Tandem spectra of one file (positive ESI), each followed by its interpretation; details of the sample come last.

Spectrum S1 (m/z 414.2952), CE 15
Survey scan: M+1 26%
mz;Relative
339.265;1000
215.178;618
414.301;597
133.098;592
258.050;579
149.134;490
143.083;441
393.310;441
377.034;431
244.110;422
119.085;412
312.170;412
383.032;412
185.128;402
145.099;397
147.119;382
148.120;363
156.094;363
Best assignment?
Precursor loses C2H5NO2 to 339.265. Formula: undetermined. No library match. Retention time: 747 s.

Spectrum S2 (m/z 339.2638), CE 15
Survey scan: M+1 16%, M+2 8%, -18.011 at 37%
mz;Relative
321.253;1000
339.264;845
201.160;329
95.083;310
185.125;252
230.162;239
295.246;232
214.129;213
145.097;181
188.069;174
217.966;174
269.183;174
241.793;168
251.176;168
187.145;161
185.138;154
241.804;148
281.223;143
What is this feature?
Ion formula C24H35O+; adduct and structure open. Possibly formed in the source. Some main peaks are unassigned, so the spectrum may be mixed. Retention time: 911 s.

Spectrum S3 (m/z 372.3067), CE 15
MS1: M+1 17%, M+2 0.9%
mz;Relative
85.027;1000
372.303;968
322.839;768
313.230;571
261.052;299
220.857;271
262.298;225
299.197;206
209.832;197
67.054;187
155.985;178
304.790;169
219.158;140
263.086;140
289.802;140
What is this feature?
Ion formula C21H42NO4+; adduct and structure open. This scan alone may not settle the call. Retention time: 960 s.

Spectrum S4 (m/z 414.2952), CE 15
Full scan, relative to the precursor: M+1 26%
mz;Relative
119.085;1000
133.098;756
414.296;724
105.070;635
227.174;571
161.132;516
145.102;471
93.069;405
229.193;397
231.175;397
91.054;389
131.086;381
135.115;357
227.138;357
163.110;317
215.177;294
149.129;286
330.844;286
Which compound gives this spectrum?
Tentative formulas, best first: C21H40N3O5+, score 0.10. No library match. Retention time: 747 s.

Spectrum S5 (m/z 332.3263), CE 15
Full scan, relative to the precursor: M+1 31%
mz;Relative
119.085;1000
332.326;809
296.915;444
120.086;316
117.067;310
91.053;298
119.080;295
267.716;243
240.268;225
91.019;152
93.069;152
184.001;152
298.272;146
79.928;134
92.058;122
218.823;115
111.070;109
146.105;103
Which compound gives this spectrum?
Ion formula C23H42N+; adduct and structure open. This scan alone may not settle the call. Some main peaks are unassigned, so the spectrum may be mixed. Retention time: 1068 s.

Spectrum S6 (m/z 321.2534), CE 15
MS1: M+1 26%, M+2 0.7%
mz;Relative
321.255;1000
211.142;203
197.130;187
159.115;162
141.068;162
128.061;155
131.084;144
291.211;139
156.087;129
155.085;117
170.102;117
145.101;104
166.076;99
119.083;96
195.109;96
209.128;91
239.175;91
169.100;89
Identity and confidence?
Tentative formulas, best first: C19H33N2O2+, score 0.31. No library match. Retention time: 739 s.

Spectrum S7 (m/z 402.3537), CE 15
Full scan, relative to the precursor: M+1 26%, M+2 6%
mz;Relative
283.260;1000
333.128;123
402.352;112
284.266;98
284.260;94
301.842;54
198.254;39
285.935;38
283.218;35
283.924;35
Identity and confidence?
Tentative formulas, best first: C23H48NO4+, score 0.14. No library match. Retention time: 1097 s.

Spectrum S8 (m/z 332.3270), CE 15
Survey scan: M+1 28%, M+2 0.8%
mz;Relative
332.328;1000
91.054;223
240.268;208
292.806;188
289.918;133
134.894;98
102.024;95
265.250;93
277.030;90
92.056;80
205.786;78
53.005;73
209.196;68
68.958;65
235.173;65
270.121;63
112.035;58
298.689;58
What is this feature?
Ion formula C23H42N+; adduct and structure open. This scan alone may not settle the call. Retention time: 1101 s.

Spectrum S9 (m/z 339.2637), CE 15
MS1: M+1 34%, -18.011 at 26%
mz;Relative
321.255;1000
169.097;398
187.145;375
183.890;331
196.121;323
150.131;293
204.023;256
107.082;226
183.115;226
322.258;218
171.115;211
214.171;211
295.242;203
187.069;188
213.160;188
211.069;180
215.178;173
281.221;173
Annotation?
Precursor loses H2O to 321.255. Tentative formulas, best first: C19H35N2O3+, score 0.89. If right, neutral C19H34N2O3, [M+H]+. Under C19H35N2O3+: main product ions: 321.255 C19H33N2O2+, 281.221 C16H29N2O2+, 215.178 C16H23+, 213.160 C11H21N2O2+, 187.145 C9H19N2O2+, 183.115 C14H15+, 171.115 C13H15+, 169.097 C8H13N2O2+, 107.082 C3H11N2O2+. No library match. Retention time: 939 s.

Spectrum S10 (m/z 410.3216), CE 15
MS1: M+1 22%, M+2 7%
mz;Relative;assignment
357.274;1000;C24H37O2+ (loss of 2 H2O + NH3)
79.056;235;C6H7+
135.117;152;C10H15+
133.101;135;C10H13+
358.277;132;
321.251;99;
107.085;92;C8H11+
261.182;92;
161.129;90;
136.119;79;
145.100;78;C11H13+
189.162;75;C14H21+
215.176;72;
221.154;60;C14H21O2+
147.116;58;C11H15+
243.210;56;
121.099;54;
93.069;54;C7H9+
What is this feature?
Best ion formula, uncertain: C24H44NO4+. Likely class: Steroids and steroid derivatives. Confidence 0.66. Retention time: 940 s.

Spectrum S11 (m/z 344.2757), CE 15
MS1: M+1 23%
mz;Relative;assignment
85.027;1000;C4H5O2+
344.274;985;
109.103;691;
95.083;381;C7H11+
84.080;309;C5H10N+
284.843;294;
325.263;279;
What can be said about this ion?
Best ion formula, uncertain: C19H38NO4+. Likely class: Fatty Acyls. Confidence 0.66. Retention time: 800 s.

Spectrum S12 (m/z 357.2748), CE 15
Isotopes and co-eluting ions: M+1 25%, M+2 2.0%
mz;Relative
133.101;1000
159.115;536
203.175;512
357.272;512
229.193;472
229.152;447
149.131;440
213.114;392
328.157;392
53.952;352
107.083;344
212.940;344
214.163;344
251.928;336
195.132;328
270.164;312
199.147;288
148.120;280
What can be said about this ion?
Tentative formulas, best first: C19H37N2O4+, score 0.42. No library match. Retention time: 936 s.

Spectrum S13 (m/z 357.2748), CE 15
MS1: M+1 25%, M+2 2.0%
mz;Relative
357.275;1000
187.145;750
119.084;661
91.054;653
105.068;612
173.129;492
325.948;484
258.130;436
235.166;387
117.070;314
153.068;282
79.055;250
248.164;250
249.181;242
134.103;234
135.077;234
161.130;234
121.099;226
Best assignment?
Tentative formulas, best first: C19H37N2O4+, score 0.52. If right, neutral C19H36N2O4, [M+H]+. Under C19H37N2O4+: main product ions: 235.166 C10H23N2O4+, 173.129 C8H17N2O2+, 161.130 C12H17+, 153.068 C12H9+, 135.077 C4H11N2O3+, 121.099 C4H13N2O2+, 119.084 C9H11+, 117.070 C9H9+, 105.068 C8H9+, 91.054 C7H7+, 79.055 C6H7+. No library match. Retention time: 936 s.

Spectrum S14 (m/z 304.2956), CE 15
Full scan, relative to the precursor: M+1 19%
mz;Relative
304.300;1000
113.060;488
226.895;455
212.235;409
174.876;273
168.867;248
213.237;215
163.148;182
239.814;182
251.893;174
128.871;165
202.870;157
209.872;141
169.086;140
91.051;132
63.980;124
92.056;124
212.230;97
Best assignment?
Ion formula C21H38N+; adduct and structure open. This scan alone may not settle the call. Some main peaks are unassigned, so the spectrum may be mixed. Retention time: 957 s.

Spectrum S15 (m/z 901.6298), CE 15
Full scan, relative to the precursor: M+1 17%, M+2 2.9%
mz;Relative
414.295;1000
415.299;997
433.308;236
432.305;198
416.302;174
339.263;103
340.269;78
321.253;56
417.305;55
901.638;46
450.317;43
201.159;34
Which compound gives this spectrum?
Best ion formula, uncertain: C52H87N2O10+. The selected precursor is its M+2 isotope peak. Confidence 0.75. Retention time: 741 s.

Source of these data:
MS platform: Waters SYNAPT G2-S
